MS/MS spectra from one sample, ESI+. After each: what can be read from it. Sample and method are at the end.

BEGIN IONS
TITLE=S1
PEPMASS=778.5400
146.982 48 C2H5NaO4P+
184.074 2
573.488 29
595.471 100
719.463 56 C39H69NaO8P+
778.537 34 C42H78NNaO8P+ (precursor)
END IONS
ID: Ion formula probably C42H78NNaO8P+. It comes off at 1055 s.

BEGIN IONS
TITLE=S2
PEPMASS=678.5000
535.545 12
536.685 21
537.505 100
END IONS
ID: Reads as inorganic or metal-containing ion. It comes off at 1090 s.

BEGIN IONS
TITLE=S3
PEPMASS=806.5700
146.982 51 C2H5NaO4P+
184.074 12
465.238 3
601.520 28
623.502 100
747.494 55 C41H73NaO8P+
806.568 34 C44H82NNaO8P+ (precursor)
END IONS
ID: Probably PC 36:3, C44H82NO8P, as [M+Na]+. It comes off at 1164 s.

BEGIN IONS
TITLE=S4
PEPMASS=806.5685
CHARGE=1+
184.040 57 C11H6NO2+
621.527 3
622.509 12
623.503 5
745.522 9
746.522 100 C44H75O7P+•
747.491 42
END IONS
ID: Probably PC 38:6, C46H80NO8P, as [M+H]+. It comes off at 1069 s.

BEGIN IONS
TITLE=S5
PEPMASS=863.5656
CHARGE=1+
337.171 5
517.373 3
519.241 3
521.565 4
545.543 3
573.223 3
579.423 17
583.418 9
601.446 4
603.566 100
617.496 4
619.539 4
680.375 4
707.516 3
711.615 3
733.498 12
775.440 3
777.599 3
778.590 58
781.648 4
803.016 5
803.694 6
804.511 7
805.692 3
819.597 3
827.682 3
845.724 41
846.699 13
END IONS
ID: Ion formula probably C45H84O13P+. A better scan would help confirm this. It comes off at 1040 s.

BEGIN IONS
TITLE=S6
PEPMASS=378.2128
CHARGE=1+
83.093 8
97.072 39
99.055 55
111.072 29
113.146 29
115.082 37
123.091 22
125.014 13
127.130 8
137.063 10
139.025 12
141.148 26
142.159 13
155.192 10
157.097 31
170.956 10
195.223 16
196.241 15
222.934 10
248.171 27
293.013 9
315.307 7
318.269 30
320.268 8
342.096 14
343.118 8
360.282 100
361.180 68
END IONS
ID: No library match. No formula scored well. Low-mass fragments fit 157.097 C7H13N2O2+, 142.159 C9H20N+, 99.055 C4H7N2O+. It comes off at 1091 s.

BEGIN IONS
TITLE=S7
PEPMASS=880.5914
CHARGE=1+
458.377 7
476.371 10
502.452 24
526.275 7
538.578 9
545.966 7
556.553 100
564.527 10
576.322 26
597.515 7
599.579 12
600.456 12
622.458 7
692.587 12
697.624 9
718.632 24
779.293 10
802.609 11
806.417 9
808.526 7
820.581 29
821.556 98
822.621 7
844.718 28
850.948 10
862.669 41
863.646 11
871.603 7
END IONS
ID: Ion formula probably C45H87NO13P+. A better scan would help confirm this. It comes off at 1039 s.

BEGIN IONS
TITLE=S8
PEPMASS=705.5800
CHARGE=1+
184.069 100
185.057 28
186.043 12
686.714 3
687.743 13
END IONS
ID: Ion formula probably C40H82O7P+. A better scan would help confirm this. Much of the strong signal is not assigned to this ion. It comes off at 1112 s.

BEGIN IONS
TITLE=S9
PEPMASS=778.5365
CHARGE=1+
146.982 60 C2H5NaO4P+
184.074 18
185.077 2
313.274 4 C19H37O3+
463.223 5 C23H37NaO6P+
573.488 28
595.471 100
719.464 20 C39H69NaO8P+
778.536 6 C42H78NNaO8P+ (precursor)
END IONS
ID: Ion formula probably C42H78NNaO8P+. Class: Glycerophospholipids. It comes off at 1084 s.

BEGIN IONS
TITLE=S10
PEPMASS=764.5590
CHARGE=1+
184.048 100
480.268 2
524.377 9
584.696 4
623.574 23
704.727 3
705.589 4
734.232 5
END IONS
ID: Ion formula probably C44H79NO7P+. A better scan would help confirm this. It comes off at 1110 s.

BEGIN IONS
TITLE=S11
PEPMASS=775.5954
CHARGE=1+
146.982 100
184.074 4
225.222 3
272.297 3
427.222 2
474.297 6 C24H45NO6P+
511.390 2
570.548 55 C35H72NO4+
591.524 2
592.529 77 C37H70NO4+
716.522 22 C39H75NO8P+
775.596 8 C42H84N2O8P+ (precursor)
END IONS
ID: Ion formula probably C42H84N2O8P+. A better scan would help confirm this. It comes off at 1167 s.

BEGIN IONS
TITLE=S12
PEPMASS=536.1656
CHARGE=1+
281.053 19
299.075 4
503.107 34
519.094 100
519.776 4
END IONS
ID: Reads as siloxane background ion. A better scan would help confirm this. It comes off at 1129 s.

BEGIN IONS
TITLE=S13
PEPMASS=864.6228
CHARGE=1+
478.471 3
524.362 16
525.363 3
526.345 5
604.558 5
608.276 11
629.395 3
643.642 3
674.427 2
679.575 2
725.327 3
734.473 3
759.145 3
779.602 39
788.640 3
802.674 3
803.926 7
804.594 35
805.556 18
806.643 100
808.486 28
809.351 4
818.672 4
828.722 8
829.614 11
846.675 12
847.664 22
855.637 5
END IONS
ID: Ion formula probably C46H90NO11S+. A better scan would help confirm this. It comes off at 1048 s.

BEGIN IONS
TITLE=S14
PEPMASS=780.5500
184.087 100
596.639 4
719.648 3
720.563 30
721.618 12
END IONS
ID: Ion formula probably C44H79NO8P+. A better scan would help confirm this. It comes off at 1058 s.

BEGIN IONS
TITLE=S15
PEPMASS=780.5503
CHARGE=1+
146.982 100 C2H5NaO4P+
184.074 19
239.238 2
263.237 2
441.238 2
465.238 7 C23H39NaO6P+
575.504 54
597.485 93
721.478 21 C39H71NaO8P+
780.551 6 C42H80NNaO8P+ (precursor)
END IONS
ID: C42H80NNaO8P+; most likely C42H80NO8P as [M+Na]+. No structure assigned. Class: Glycerophospholipids. It comes off at 1152 s.

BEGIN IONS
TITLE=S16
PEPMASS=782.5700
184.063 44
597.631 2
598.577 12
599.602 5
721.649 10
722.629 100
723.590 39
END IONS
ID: Ion formula C44H81NO8P+; adduct and structure open. Much of the strong signal is not assigned to this ion. It comes off at 1154 s.

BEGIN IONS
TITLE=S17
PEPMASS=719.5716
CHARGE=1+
184.038 100 C4H11NO5P+
595.501 16
701.546 17
END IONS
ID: Tentatively the lipid SM 34:1;O3 (C39H79N2O7P, [M+H]+). A better scan would help confirm this. It comes off at 1054 s.

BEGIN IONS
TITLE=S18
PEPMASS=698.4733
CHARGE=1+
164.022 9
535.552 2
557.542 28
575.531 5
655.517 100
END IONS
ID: Ion formula C36H70NNaO8P+; adduct and structure open. A better scan would help confirm this. Much of the strong signal is not assigned to this ion. It comes off at 1090 s.

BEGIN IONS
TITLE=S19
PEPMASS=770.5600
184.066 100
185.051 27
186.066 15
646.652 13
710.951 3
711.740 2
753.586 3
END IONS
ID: Ion formula probably C43H79NO8P+. What was isolated is the M+2 isotope of that ion. It comes off at 1067 s.

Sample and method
MS platform: LTQ Velos ETD
Run type: pooled QC
Method: LC-MS/MS lipidomics, positive mode
Study: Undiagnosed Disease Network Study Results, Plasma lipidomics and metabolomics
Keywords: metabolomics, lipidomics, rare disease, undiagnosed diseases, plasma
